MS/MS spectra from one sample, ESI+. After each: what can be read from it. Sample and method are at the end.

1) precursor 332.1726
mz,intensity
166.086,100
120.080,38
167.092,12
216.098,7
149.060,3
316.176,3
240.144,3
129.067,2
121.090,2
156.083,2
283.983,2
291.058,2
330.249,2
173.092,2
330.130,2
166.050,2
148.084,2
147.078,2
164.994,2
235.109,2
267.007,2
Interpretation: Tentative composition C18H23N2O4+. What was isolated is the M+1 isotope of that ion. Eluted at 57 s.

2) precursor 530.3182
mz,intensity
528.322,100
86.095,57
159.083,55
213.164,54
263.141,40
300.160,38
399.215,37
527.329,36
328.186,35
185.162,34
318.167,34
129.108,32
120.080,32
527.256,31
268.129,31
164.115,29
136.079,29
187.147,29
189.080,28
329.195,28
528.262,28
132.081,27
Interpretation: Fragments with one fitting formula: 132.081 C9H10N+. Eluted at 176 s.

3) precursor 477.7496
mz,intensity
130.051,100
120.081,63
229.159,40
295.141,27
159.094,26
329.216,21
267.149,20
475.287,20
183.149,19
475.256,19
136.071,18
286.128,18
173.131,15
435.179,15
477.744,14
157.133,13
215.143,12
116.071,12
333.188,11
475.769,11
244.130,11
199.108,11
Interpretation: Fragments with one fitting formula: 120.081 C8H10N+, 116.071 C5H10NO2+. Commonly read as 120.081 (phenylalanine immonium), though other structures fit. Eluted at 191 s.

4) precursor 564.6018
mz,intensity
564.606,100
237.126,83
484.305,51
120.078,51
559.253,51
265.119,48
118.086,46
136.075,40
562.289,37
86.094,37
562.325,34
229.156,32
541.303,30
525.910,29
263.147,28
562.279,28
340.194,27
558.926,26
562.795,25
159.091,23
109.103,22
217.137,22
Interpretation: Fragments with one fitting formula: 118.086 C5H12NO2+. Eluted at 193 s.

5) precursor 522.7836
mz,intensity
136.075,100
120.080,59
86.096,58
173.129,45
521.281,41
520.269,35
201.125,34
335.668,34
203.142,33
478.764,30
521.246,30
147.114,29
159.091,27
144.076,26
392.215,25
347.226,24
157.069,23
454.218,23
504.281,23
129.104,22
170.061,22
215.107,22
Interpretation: Fragments with one fitting formula: 144.076 C5H10N3O2+, 86.096 C5H12N+. Commonly read as 86.096 (leucine or isoleucine immonium), though other structures fit. Eluted at 202 s.

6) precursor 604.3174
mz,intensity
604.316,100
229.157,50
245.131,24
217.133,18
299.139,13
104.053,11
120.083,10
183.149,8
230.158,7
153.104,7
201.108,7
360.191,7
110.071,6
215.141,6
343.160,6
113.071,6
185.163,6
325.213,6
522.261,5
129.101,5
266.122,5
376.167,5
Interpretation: Unassigned. Eluted at 230 s.

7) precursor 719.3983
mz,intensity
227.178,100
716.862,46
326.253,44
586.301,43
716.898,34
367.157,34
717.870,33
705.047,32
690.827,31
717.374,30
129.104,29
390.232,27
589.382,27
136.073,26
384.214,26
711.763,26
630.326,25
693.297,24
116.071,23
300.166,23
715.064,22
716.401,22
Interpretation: Fragments with one fitting formula: 129.104 C6H13N2O+, 116.071 C5H10NO2+. Eluted at 238 s.

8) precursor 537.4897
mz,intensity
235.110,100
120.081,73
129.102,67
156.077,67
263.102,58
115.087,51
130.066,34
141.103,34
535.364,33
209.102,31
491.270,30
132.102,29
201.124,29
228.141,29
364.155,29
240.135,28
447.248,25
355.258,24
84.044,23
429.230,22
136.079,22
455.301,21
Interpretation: Fragments with one fitting formula: 120.081 C8H10N+, 115.087 C5H11N2O+. Commonly read as 120.081 (phenylalanine immonium), though other structures fit. Eluted at 293 s.

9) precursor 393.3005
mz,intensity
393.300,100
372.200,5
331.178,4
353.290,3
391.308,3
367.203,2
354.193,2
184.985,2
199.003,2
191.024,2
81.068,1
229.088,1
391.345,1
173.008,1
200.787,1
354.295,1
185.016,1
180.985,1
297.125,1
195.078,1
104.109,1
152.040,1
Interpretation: The ion is C22H42NaO4+. This ion alone may not settle the call. Eluted at 620 s.

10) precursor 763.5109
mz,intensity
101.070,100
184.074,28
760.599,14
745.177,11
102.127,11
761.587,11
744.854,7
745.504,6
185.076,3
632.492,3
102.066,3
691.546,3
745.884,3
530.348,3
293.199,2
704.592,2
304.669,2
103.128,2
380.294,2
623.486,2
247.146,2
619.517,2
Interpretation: Fragments with one fitting formula: 102.127 C6H16N+, 101.070 C4H9N2O+. Eluted at 839 s.

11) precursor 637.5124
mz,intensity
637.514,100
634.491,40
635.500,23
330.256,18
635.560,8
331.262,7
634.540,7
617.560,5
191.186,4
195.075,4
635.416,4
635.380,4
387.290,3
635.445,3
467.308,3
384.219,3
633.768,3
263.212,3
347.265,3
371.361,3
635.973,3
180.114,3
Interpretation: Tentative composition C40H70NaO4+. This ion alone may not settle the call. Eluted at 855 s.

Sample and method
Organism or sample type: Mus musculus
Mass spectrometer: maXis
Study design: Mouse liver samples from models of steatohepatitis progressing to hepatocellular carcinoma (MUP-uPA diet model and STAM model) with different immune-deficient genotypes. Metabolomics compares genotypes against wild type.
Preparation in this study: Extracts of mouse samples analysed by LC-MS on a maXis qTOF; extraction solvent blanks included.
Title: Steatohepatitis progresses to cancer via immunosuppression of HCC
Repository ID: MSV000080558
